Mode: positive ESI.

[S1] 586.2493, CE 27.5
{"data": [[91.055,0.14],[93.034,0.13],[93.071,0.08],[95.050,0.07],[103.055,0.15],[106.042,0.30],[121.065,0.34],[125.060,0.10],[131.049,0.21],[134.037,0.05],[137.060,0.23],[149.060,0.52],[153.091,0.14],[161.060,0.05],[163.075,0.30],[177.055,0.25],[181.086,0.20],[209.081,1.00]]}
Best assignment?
Ranked ion formulas (unconfirmed): C27H40NO13+ (98% of fragment height). Top candidate: [M+NH4]+ of C27H36O13. Assuming C27H40NO13+: main product ions: 209.081 C11H13O4+, 181.086 C10H13O3+, 177.055 C10H9O3+, 163.075 C10H11O2+, 161.060 C10H9O2+, 153.091 C9H13O2+, 149.060 C9H9O2+, 137.060 C8H9O2+, 131.049 C9H7O+, 125.060 C7H9O2+, 121.065 C8H9O+, 103.055 C8H7+, 95.050 C6H7O+, 93.071 C7H9+, 93.034 C6H5O+, 91.055 C7H7+. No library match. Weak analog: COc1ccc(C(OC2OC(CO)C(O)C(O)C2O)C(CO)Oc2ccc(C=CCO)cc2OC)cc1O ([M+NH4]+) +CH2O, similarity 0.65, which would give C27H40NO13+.

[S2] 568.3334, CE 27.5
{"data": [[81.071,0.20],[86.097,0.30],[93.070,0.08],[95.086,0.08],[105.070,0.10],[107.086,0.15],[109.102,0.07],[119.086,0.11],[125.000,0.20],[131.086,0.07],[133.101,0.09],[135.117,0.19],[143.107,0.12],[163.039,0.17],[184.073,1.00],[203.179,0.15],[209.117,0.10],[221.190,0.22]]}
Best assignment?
Low-mass fragments fit 143.107 C8H15O2+, 135.117 C10H15+, 133.101 C10H13+, 131.086 C10H11+, 119.086 C9H11+, 109.102 C8H13+, 107.086 C8H11+, 105.070 C8H9+, 95.086 C7H11+, 93.070 C7H9+, 86.097 C5H12N+. No confident formula. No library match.

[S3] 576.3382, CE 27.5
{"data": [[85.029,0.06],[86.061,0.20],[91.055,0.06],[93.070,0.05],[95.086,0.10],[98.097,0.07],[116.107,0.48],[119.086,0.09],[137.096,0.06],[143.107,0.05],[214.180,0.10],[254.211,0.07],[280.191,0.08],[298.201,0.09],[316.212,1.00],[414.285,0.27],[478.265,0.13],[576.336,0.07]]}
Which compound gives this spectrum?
Tentative composition C28H50NO11+.
Peaks: 85.029 C4H5O2+ | 86.061 C4H8NO+ | 91.055 C7H7+ | 93.070 C7H9+ | 95.086 C7H11+ | 98.097 C6H12N+ | 116.107 C6H14NO+ | 119.086 C9H11+ | 137.096 C9H13O+ | 143.107 C8H15O2+ | 214.180 C12H24NO2+ | 254.211 C15H28NO2+ | 280.191 C16H26NO3+ | 298.201 C16H28NO4+ | 316.212 C16H30NO5+ | 414.285 C22H40NO6+ | 478.265 C22H40NO10+ (loss of C6H10O) | 576.336 precursor

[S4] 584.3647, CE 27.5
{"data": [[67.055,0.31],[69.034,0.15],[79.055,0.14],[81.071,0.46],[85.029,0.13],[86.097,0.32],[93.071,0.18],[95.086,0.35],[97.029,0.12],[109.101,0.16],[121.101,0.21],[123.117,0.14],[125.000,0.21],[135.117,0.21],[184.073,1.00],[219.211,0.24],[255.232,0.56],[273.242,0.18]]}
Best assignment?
Low-mass fragments fit 135.117 C10H15+, 123.117 C9H15+, 121.101 C9H13+, 109.101 C8H13+, 97.029 C5H5O2+, 95.086 C7H11+, 93.071 C7H9+, 86.097 C5H12N+, 85.029 C4H5O2+, 81.071 C6H9+. No confident formula. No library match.

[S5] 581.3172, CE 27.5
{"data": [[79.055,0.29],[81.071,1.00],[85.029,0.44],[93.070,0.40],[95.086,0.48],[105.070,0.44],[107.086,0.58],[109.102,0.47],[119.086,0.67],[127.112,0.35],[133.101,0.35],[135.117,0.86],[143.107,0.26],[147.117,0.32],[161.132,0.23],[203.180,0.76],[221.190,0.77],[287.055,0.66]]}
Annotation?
Ion C27H49O13+, likely [M+H]+ of C27H48O13; structure open.
Peaks: 79.055 C6H7+ | 81.071 C6H9+ | 85.029 C4H5O2+ | 93.070 C7H9+ | 95.086 C7H11+ | 105.070 C8H9+ | 107.086 C8H11+ | 109.102 C8H13+ | 119.086 C9H11+ | 127.112 C8H15O+ | 133.101 C10H13+ | 135.117 C10H15+ | 143.107 C8H15O2+ | 147.117 C11H15+ | 161.132 C12H17+ | 203.180 C15H23+ | 221.190 C15H25O+ | 287.055 C15H11O6+

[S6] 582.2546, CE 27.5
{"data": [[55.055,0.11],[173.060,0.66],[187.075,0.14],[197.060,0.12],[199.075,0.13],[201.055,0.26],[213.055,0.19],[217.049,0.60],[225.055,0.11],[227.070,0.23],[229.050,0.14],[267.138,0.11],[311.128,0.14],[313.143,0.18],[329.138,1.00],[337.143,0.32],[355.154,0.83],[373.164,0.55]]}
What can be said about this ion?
Tentative composition C28H40NO12+.
Peaks: 55.055 C4H7+ | 173.060 C11H9O2+ | 187.075 C12H11O2+ | 197.060 C13H9O2+ | 199.075 C13H11O2+ | 201.055 C12H9O3+ | 213.055 C13H9O3+ | 217.049 C12H9O4+ | 225.055 C14H9O3+ | 227.070 C14H11O3+ | 229.050 C13H9O4+ | 267.138 C18H19O2+ | 311.128 C19H19O4+ | 313.143 C19H21O4+ | 329.138 C19H21O5+ | 355.154 C21H23O5+

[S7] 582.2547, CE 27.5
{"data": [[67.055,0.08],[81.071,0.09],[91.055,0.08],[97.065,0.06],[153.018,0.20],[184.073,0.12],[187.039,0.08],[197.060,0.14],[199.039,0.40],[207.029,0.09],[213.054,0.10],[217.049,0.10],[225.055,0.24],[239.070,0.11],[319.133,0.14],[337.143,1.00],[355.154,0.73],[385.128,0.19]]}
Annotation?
Tentative composition C28H40NO12+.
Peaks: 67.055 C5H7+ | 81.071 C6H9+ | 91.055 C7H7+ | 97.065 C6H9O+ | 153.018 C7H5O4+ | 184.073 C9H12O4+• | 187.039 C11H7O3+ | 197.060 C13H9O2+ | 199.039 C12H7O3+ | 207.029 C10H7O5+ | 213.054 C13H9O3+ | 217.049 C12H9O4+ | 225.055 C14H9O3+ | 239.070 C15H11O3+ | 319.133 C21H19O3+ | 355.154 C21H23O5+

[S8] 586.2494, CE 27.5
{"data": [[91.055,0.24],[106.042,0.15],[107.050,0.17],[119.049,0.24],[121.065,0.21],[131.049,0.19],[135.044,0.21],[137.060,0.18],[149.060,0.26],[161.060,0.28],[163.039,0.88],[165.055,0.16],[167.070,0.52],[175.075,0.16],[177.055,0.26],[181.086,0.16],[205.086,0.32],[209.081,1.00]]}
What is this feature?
[M+NH4]+ of C27H36O13; a weak lead is COc1cc(C=CCO)ccc1OC(CO)C(OC1OC(CO)C(O)C(O)C1O)c1cc(OC)c(O)c(OC)c1 or something close to it.
Structure candidates for C27H36O13 [M+NH4]+, most likely first: 14% COc1cc(C=CCO)ccc1OC(CO)C(OC1OC(CO)C(O)C(O)C1O)c1cc(OC)c(O)c(OC)c1 | 7% COc1cc(C=CCO)ccc1OC(CO)C(O)c1cc(OC)c(OC2OC(CO)C(O)C(O)C2O)c(OC)c1 | 4% Guaiacylglycerol beta-sinapyl ether 7-O-glucoside, COc1cc(C(OC2OC(CO)C(O)C(O)C2O)C(CO)Oc2c(OC)cc(C=CCO)cc2OC)ccc1O | 3% Citrusin B, COc1cc(C(O)C(CO)Oc2c(OC)cc(C=CCO)cc2OC)ccc1OC1OC(CO)C(O)C(O)C1O | 72% not listed
Peaks: 91.055 C7H7+ | 106.042 C7H6O+• | 107.050 C7H7O+ | 119.049 C8H7O+ | 121.065 C8H9O+ | 131.049 C9H7O+ | 135.044 C8H7O2+ | 137.060 C8H9O2+ | 149.060 C9H9O2+ | 161.060 C10H9O2+ | 163.039 C9H7O3+ | 165.055 C9H9O3+ | 167.070 C9H11O3+ | 175.075 C11H11O2+ | 177.055 C10H9O3+ | 181.086 C10H13O3+ | 205.086 C12H13O3+ | 209.081 C11H13O4+
